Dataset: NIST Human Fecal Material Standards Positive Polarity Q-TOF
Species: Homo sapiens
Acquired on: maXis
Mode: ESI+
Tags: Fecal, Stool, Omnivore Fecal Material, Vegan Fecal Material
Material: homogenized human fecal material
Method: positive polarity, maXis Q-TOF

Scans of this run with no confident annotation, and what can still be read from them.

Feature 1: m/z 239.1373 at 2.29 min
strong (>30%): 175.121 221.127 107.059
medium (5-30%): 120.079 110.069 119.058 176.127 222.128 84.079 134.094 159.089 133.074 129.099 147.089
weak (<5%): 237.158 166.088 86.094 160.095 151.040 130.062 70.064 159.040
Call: Best ion formula, uncertain: C12H19N2O3+. A better scan would help confirm this. Confidence 0.71.
Annotated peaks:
  70.064 = C4H8N+
  84.079 = C5H10N+
  86.094 = C5H12N+
  107.059 = C6H7N2+
  119.058 = C7H7N2+
  133.074 = C8H9N2+
  134.094 = C9H12N+
  147.089 = C9H11N2+ (loss of C3H8O3)
  159.089 = C10H11N2+ (loss of C2H8O3)
  160.095 = C7H14NO3+ (loss of C5H5N)
  175.121 = C11H15N2+ (loss of CH2O2 + H2O)
  221.127 = C12H17N2O2+ (loss of H2O)

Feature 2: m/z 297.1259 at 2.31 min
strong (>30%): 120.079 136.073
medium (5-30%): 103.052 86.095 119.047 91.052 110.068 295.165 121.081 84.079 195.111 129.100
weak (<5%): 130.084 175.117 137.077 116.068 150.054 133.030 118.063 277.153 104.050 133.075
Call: [M+H]+ of C14H20N2O3S; a weak lead is H-Phe-Met-OH, CSCCC(NC(=O)C(N)Cc1ccccc1)C(=O)O or something close to it. Likely class: Carboxylic acids and derivatives. Confidence 0.68.
Ranked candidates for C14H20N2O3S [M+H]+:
  H-Phe-Met-OH, CSCCC(NC(=O)C(N)Cc1ccccc1)C(=O)O (68%)
  none of these (32%)
Annotated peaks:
  84.079 = C5H10N+
  86.095 = C5H12N+
  91.052 = C7H7+
  103.052 = C8H7+
  119.047 = C8H7O+
  129.100 = C6H13N2O+
  130.084 = C6H12NO2+
  195.111 = C10H15N2O2+

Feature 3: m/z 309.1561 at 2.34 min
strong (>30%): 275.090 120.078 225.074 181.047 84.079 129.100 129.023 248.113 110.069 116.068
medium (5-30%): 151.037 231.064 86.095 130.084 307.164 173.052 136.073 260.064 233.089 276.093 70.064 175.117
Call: Low-mass fragments fit 116.068 C5H10NO2+, 86.095 C5H12N+, 84.079 C5H10N+, 70.064 C4H8N+. Possible markers: 86.095 (leucine or isoleucine immonium), 84.079 (lysine or pipecolate immonium), 70.064 (proline immonium).

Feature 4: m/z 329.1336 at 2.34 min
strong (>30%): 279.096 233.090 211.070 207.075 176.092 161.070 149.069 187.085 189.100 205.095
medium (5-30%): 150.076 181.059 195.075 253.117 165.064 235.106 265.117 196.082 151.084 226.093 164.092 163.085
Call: Probably not a sample metabolite as such: calcium adduct ion, CaC10H27NO8+. Confidence 0.52.

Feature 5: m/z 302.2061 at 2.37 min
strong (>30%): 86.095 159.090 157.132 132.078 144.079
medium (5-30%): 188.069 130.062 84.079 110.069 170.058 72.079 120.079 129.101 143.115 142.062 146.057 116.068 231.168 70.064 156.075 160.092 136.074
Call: C14H28N3O4+; most likely C14H27N3O4 as [M+H]+. No structure assigned. Confidence 0.90.
Annotated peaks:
  70.064 = C4H8N+
  72.079 = C4H10N+
  84.079 = C5H10N+
  86.095 = C5H12N+
  110.069 = C5H8N3+
  116.068 = C5H10NO2+
  129.101 = C6H13N2O+
  132.078 = C9H10N+
  136.074 = C8H10NO+
  142.062 = C10H8N+
  143.115 = C7H15N2O+
  144.079 = C10H10N+
  146.057 = C9H8NO+
  156.075 = C6H10N3O2+
  157.132 = C8H17N2O+
  159.090 = C10H11N2+
  231.168 = C11H23N2O3+ (loss of C3H5NO)

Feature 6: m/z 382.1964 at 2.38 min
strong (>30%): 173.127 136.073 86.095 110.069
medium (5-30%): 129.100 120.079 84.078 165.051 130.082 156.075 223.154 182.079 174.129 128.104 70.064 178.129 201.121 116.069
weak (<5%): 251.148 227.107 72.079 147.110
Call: [M+H]+ of C18H27N3O6; a weak lead is Leu-Tyr-Ser, CC(C)CC(N)C(=O)NC(Cc1ccc(O)cc1)C(=O)NC(CO)C(=O)O or something close to it. Confidence 0.52.
Annotated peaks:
  70.064 = C4H8N+
  72.079 = C4H10N+
  86.095 = C5H12N+
  110.069 = C5H8N3+
  116.069 = C5H10NO2+
  128.104 = C7H14NO+
  129.100 = C6H13N2O+
  136.073 = C8H10NO+
  147.110 = C6H15N2O2+
  156.075 = C6H10N3O2+
  173.127 = C8H17N2O2+
  182.079 = C9H12NO3+
  201.121 = C9H17N2O3+

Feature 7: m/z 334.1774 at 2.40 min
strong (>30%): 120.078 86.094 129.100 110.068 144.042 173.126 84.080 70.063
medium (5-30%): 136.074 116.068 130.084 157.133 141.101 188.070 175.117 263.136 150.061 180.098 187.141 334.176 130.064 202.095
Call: C14H28N3O4S+; most likely C14H27N3O4S as [M+H]+. No structure assigned. A better scan would help confirm this. Confidence 0.88.
Annotated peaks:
  70.063 = C4H8N+
  84.080 = C5H10N+
  86.094 = C5H12N+
  116.068 = C5H10NO2+
  129.100 = C6H13N2O+
  130.064 = C9H8N+
  130.084 = C6H12NO2+
  136.074 = C8H10NO+
  141.101 = C7H13N2O+
  144.042 = C9H6NO+
  157.133 = C8H17N2O+
  173.126 = C8H17N2O2+
  187.141 = C9H19N2O2+
  202.095 = C11H12N3O+
  334.176 = C14H28N3O4S+ (precursor)

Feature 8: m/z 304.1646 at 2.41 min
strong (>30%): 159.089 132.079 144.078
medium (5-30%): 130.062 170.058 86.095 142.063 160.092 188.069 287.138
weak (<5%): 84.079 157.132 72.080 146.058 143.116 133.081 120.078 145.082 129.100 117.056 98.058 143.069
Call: [M+H]+ of C16H21N3O3; probably tryptophylvaline, CC(C)C(NC(=O)C(N)Cc1c[nH]c2ccccc12)C(=O)O or a near isomer. Likely class: Carboxylic acids and derivatives. Confidence 0.71.
Ranked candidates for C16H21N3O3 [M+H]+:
  tryptophylvaline, CC(C)C(NC(=O)C(N)Cc1c[nH]c2ccccc12)C(=O)O (71%)
  none of these (29%)
Annotated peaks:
  84.079 = C5H10N+
  86.095 = C5H12N+
  130.062 = C9H8N+
  132.079 = C9H10N+
  142.063 = C10H8N+
  144.078 = C10H10N+
  157.132 = C8H17N2O+
  159.089 = C10H11N2+
  170.058 = C11H8NO+
  188.069 = C11H10NO2+

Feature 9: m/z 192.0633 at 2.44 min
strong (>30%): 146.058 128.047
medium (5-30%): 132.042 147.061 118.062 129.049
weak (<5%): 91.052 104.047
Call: Likely (2-oxo-2,3-dihydro-1H-indol-3-yl)acetic acid, O=C(O)CC1C(O)=Nc2ccccc21 (C10H9NO3, [M+H]+). Likely class: Indoles and derivatives. Confidence 0.88.
Ranked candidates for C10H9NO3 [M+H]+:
  (2-oxo-2,3-dihydro-1H-indol-3-yl)acetic acid, O=C(O)CC1C(O)=Nc2ccccc21 (88%)
  none of these (12%)
Annotated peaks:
  128.047 = C9H6N+ (loss of CH2O2 + H2O)
  132.042 = C8H6NO+ (loss of C2H4O2)
  146.058 = C9H8NO+ (loss of CH2O2)

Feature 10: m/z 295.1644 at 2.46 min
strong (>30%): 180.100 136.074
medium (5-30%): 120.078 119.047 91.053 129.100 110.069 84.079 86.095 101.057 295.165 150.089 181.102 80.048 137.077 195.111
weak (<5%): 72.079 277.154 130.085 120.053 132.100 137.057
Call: [M+H]+ of C15H22N2O4; a weak lead is H-Tyr-Leu-OH, CC(C)CC(NC(=O)C(N)Cc1ccc(O)cc1)C(=O)O or something close to it. Likely class: Carboxylic acids and derivatives. Confidence 0.66.
Annotated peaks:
  72.079 = C4H10N+
  80.048 = C5H6N+
  84.079 = C5H10N+
  86.095 = C5H12N+
  91.053 = C7H7+
  101.057 = C5H9O2+
  119.047 = C8H7O+
  129.100 = C6H13N2O+
  136.074 = C8H10NO+
  150.089 = C9H12NO+
  180.100 = C10H14NO2+
  195.111 = C10H15N2O2+
  295.165 = C15H23N2O4+ (precursor)

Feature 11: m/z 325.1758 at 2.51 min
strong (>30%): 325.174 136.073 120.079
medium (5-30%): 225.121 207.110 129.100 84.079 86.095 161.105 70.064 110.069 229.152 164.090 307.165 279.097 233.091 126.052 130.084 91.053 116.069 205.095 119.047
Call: Best ion formula, uncertain: C16H25N2O5+. A better scan would help confirm this. Confidence 0.64.
Annotated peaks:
  70.064 = C4H8N+
  84.079 = C5H10N+
  86.095 = C5H12N+
  91.053 = C7H7+
  116.069 = C5H10NO2+
  119.047 = C8H7O+
  126.052 = C6H8NO2+
  129.100 = C6H13N2O+
  130.084 = C6H12NO2+
  136.073 = C8H10NO+
  161.105 = C10H13N2+
  164.090 = C6H14NO4+
  205.095 = C11H13N2O2+
  207.110 = C11H15N2O2+
  225.121 = C11H17N2O3+
  229.152 = C11H21N2O3+ (loss of C5H4O2)
  325.174 = C16H25N2O5+ (precursor)

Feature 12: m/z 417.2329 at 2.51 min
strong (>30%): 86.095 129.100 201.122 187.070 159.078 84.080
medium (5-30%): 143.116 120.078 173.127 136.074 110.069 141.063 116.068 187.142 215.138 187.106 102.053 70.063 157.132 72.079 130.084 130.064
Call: C18H33N4O7+; most likely C18H32N4O7 as [M+H]+. No structure assigned. A better scan would help confirm this. Confidence 0.81.
Annotated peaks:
  70.063 = C4H8N+
  72.079 = C4H10N+
  84.080 = C5H10N+
  86.095 = C5H12N+
  116.068 = C5H10NO2+
  129.100 = C6H13N2O+
  130.064 = C9H8N+
  130.084 = C6H12NO2+
  136.074 = C8H10NO+
  141.063 = C6H9N2O2+
  143.116 = C7H15N2O+
  157.132 = C8H17N2O+
  173.127 = C8H17N2O2+
  187.070 = C7H11N2O4+
  187.106 = C8H15N2O3+
  187.142 = C9H19N2O2+
  201.122 = C9H17N2O3+
  215.138 = C10H19N2O3+

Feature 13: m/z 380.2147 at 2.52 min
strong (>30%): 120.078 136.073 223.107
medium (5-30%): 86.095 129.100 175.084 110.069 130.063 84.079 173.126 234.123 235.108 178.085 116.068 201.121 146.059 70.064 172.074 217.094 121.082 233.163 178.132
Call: [M+H]+ of C19H29N3O5; a weak lead is Leu-Thr-Phe, CC(C)CC(N)C(=O)NC(C(=O)NC(Cc1ccccc1)C(=O)O)C(C)O or something close to it. Confidence 0.50.
Annotated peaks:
  70.064 = C4H8N+
  84.079 = C5H10N+
  86.095 = C5H12N+
  110.069 = C5H8N3+
  116.068 = C5H10NO2+
  129.100 = C6H13N2O+
  130.063 = C9H8N+
  136.073 = C8H10NO+
  146.059 = C9H8NO+
  172.074 = C11H10NO+
  173.126 = C8H17N2O2+
  175.084 = C10H11N2O+
  178.085 = C10H12NO2+
  178.132 = C10H16N3+
  201.121 = C9H17N2O3+
  217.094 = C12H13N2O2+
  223.107 = C11H15N2O3+
  233.163 = C14H21N2O+
  235.108 = C17H15O+

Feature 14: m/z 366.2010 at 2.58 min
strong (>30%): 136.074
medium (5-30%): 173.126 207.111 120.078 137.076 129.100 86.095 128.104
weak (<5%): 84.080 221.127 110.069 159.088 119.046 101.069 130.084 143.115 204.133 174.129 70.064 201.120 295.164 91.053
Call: C18H28N3O5+; most likely C18H27N3O5 as [M+H]+. No structure assigned. Confidence 0.98.
Ranked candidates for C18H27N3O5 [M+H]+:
  Ala-Tyr-Leu, CC(C)CC(NC(=O)C(Cc1ccc(O)cc1)NC(=O)C(C)N)C(=O)O (5%)
  Ala-Tyr-Ile, CCC(C)C(NC(=O)C(Cc1ccc(O)cc1)NC(=O)C(C)N)C(=O)O (4%)
  Tyr-Ala-Leu, CC(C)CC(NC(=O)C(C)NC(=O)C(N)Cc1ccc(O)cc1)C(=O)O (4%)
  none of these (87%)
Annotated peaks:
  84.080 = C5H10N+
  86.095 = C5H12N+
  128.104 = C7H14NO+
  129.100 = C6H13N2O+
  136.074 = C8H10NO+
  173.126 = C8H17N2O2+
  207.111 = C11H15N2O2+
  221.127 = C12H17N2O2+

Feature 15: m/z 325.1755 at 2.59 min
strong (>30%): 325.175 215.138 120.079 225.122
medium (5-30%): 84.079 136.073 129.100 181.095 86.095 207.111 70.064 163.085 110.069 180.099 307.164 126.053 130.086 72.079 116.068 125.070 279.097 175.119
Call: Mass differences fit H2O to 307.164. Low-mass fragments fit 130.086 C6H12NO2+, 116.068 C5H10NO2+, 86.095 C5H12N+, 84.079 C5H10N+, 72.079 C4H10N+, 70.064 C4H8N+. Possible markers: 86.095 (leucine or isoleucine immonium), 84.079 (lysine or pipecolate immonium), 70.064 (proline immonium). Candidate ion formulas, none certain: C16H25N2O5+, score 0.48.

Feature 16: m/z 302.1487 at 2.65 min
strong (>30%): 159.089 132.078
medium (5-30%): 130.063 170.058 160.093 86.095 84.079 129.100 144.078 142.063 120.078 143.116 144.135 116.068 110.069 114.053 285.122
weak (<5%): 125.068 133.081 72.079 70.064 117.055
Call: [M+H]+ of C16H19N3O3; probably trp-pro, NC(Cc1c[nH]c2ccccc12)C(=O)N1CCCC1C(=O)O or a near isomer. Likely class: Carboxylic acids and derivatives. Confidence 0.81.
Ranked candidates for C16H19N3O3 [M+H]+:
  trp-pro, NC(Cc1c[nH]c2ccccc12)C(=O)N1CCCC1C(=O)O (81%)
  none of these (19%)
Annotated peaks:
  84.079 = C5H10N+
  86.095 = C5H12N+
  114.053 = C5H8NO2+
  116.068 = C5H10NO2+
  129.100 = C6H13N2O+
  130.063 = C9H8N+
  132.078 = C9H10N+
  142.063 = C10H8N+
  143.116 = C7H15N2O+
  144.078 = C10H10N+
  159.089 = C10H11N2+
  170.058 = C11H8NO+
  285.122 = C16H17N2O3+ (loss of NH3)

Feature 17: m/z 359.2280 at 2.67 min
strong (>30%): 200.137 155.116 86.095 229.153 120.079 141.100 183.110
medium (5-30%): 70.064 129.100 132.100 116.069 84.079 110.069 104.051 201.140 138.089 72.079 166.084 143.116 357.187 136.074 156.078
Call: [M+H]+ of C16H30N4O5; a weak lead is Asn-Ile-Leu, CCC(C)C(NC(=O)C(N)CC(N)=O)C(=O)NC(CC(C)C)C(=O)O or something close to it. Likely class: Polypeptides. Confidence 0.52.
Annotated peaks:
  70.064 = C4H8N+
  72.079 = C4H10N+
  84.079 = C5H10N+
  86.095 = C5H12N+
  110.069 = C5H8N3+
  116.069 = C5H10NO2+
  129.100 = C6H13N2O+
  132.100 = C6H14NO2+
  136.074 = C8H10NO+
  138.089 = C8H12NO+
  141.100 = C7H13N2O+
  143.116 = C7H15N2O+
  155.116 = C8H15N2O+
  156.078 = C11H10N+
  166.084 = C9H12NO2+
  183.110 = C9H15N2O2+
  200.137 = C9H18N3O2+
  229.153 = C11H21N2O3+

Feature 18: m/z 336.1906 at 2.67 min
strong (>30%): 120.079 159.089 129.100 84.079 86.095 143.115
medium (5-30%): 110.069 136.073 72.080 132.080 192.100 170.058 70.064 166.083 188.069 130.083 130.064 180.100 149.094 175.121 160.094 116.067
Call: [M+H]+ of C17H25N3O4; a weak lead is Ala-Val-Phe, CC(N)C(=O)NC(C(=O)NC(Cc1ccccc1)C(=O)O)C(C)C or something close to it. Confidence 0.52.
Ranked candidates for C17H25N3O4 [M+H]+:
  Gly-Leu-Phe, CC(C)CC(NC(=O)CN)C(=O)NC(Cc1ccccc1)C(=O)O (14%)
  Ala-Val-Phe, CC(N)C(=O)NC(C(=O)NC(Cc1ccccc1)C(=O)O)C(C)C (6%)
  Val-Ala-Phe, CC(NC(=O)C(N)C(C)C)C(=O)NC(Cc1ccccc1)C(=O)O (6%)
  Leu-Gly-Phe, CC(C)CC(N)C(=O)NCC(=O)NC(Cc1ccccc1)C(=O)O (3%)
  none of these (71%)
Annotated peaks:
  70.064 = C4H8N+
  72.080 = C4H10N+
  84.079 = C5H10N+
  86.095 = C5H12N+
  129.100 = C6H13N2O+
  130.064 = C9H8N+
  132.080 = C9H10N+
  136.073 = C8H10NO+
  143.115 = C7H15N2O+
  149.094 = C10H13O+
  159.089 = C10H11N2+
  170.058 = C11H8NO+
  175.121 = C11H15N2+
  180.100 = C10H14NO2+
  188.069 = C11H10NO2+
  192.100 = C11H14NO2+

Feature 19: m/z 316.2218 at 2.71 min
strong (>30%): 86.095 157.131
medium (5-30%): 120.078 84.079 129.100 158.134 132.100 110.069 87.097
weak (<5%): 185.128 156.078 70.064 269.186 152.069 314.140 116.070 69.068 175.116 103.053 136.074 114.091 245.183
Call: [M+H]+ of C15H29N3O4; a weak lead is Ala-Leu-Ile, CCC(C)C(NC(=O)C(CC(C)C)NC(=O)C(C)N)C(=O)O or something close to it. Confidence 0.50.
Annotated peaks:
  84.079 = C5H10N+
  86.095 = C5H12N+
  110.069 = C5H8N3+
  129.100 = C6H13N2O+
  132.100 = C6H14NO2+
  156.078 = C11H10N+
  157.131 = C8H17N2O+

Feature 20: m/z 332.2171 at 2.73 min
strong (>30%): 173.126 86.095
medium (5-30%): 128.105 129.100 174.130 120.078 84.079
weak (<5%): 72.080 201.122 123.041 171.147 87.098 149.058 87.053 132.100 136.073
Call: [M+H]+ of C15H29N3O5; a weak lead is Ser-Ile-Leu, CCC(C)C(NC(=O)C(N)CO)C(=O)NC(CC(C)C)C(=O)O or something close to it. Likely class: Carboxylic acids and derivatives. Confidence 0.51.
Ranked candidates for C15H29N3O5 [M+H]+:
  Ser-Ile-Ile, CCC(C)C(NC(=O)C(NC(=O)C(N)CO)C(C)CC)C(=O)O (16%)
  Ser-Ile-Leu, CCC(C)C(NC(=O)C(N)CO)C(=O)NC(CC(C)C)C(=O)O (10%)
  Ser-Leu-Leu, CC(C)CC(NC(=O)C(CC(C)C)NC(=O)C(N)CO)C(=O)O (4%)
  Ser-Leu-Ile, CCC(C)C(NC(=O)C(CC(C)C)NC(=O)C(N)CO)C(=O)O (4%)
  none of these (66%)
Annotated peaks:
  72.080 = C4H10N+
  84.079 = C5H10N+
  86.095 = C5H12N+
  128.105 = C7H14NO+
  129.100 = C6H13N2O+
  173.126 = C8H17N2O2+

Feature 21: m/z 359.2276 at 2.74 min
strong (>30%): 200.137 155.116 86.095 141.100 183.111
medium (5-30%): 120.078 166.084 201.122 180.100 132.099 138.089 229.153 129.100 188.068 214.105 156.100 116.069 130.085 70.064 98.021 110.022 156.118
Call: [M+H]+ of C16H30N4O5; a weak lead is Asn-Ile-Leu, CCC(C)C(NC(=O)C(N)CC(N)=O)C(=O)NC(CC(C)C)C(=O)O or something close to it. Likely class: Polypeptides. Confidence 0.52.
Annotated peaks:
  70.064 = C4H8N+
  86.095 = C5H12N+
  110.022 = C5H4NO2+
  116.069 = C5H10NO2+
  129.100 = C6H13N2O+
  130.085 = C6H12NO2+
  138.089 = C8H12NO+
  141.100 = C7H13N2O+
  155.116 = C8H15N2O+
  156.100 = C8H14NO2+
  166.084 = C9H12NO2+
  180.100 = C10H14NO2+
  183.111 = C9H15N2O2+
  188.068 = C11H10NO2+
  200.137 = C9H18N3O2+
  201.122 = C9H17N2O3+
  214.105 = C10H16NO4+
  229.153 = C11H21N2O3+

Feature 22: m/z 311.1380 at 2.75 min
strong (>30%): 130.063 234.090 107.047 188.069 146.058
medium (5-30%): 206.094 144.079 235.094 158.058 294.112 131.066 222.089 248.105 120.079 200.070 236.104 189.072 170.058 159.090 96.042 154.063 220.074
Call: [M+H]+ of C18H18N2O3; a weak lead is O=C(O)C(Cc1c[nH]c2ccccc12)NCc1ccc(O)cc1 or something close to it. Confidence 0.51.
Ranked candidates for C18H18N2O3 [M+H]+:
  O=C(O)C(Cc1c[nH]c2ccccc12)NCc1ccc(O)cc1 (28%)
  O=C(O)C(Cc1c[nH]c2ccccc12)NCc1ccccc1O (4%)
  none of these (68%)
Annotated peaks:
  96.042 = C5H6NO+
  107.047 = C7H7O+
  130.063 = C9H8N+
  144.079 = C10H10N+
  146.058 = C9H8NO+
  154.063 = C11H8N+
  158.058 = C10H8NO+
  159.090 = C10H11N2+
  170.058 = C11H8NO+
  188.069 = C11H10NO2+
  200.070 = C12H10NO2+
  206.094 = C15H12N+
  220.074 = C15H10NO+ (loss of C3H9NO2)
  222.089 = C15H12NO+ (loss of C3H7NO2)
  234.090 = C16H12NO+ (loss of C2H7NO2)
  236.104 = C16H14NO+ (loss of C2H5NO2)
  248.105 = C17H14NO+ (loss of CH5NO2)
  294.112 = C18H16NO3+ (loss of NH3)
